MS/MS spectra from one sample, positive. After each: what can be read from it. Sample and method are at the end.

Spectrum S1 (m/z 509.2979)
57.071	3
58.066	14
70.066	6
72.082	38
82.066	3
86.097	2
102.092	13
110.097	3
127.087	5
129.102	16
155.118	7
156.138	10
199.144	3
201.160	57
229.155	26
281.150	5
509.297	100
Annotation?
Fragments with one fitting formula: 155.118 C8H15N2O+, 129.102 C6H13N2O+, 127.087 C6H11N2O+, 110.097 C7H12N+, 102.092 C5H12NO+. It comes off at 2.6 min.

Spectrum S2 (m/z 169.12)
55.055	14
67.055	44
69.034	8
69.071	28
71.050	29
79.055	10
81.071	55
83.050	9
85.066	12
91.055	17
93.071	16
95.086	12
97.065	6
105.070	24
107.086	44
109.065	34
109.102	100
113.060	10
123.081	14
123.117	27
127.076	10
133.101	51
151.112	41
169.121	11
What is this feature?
Fragments with one fitting formula: 123.081 C8H11O+, 109.065 C7H9O+, 97.065 C6H9O+, 95.086 C7H11+. It comes off at 2.7 min.

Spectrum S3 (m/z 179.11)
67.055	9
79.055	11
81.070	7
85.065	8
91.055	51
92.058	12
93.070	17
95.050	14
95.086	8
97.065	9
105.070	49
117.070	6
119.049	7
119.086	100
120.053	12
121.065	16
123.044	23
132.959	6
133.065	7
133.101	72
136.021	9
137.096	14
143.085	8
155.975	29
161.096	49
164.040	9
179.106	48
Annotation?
No confident match or formula. It comes off at 2.8 min.

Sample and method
Organism: Penicillium commune
Instrument: Q Exactive Plus
Preparation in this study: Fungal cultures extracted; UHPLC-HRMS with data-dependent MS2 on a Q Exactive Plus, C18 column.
Method: UHPLC-HRMS ddMS2 C18 Q Exactive Plus
Project: environmental fungi dataset 01
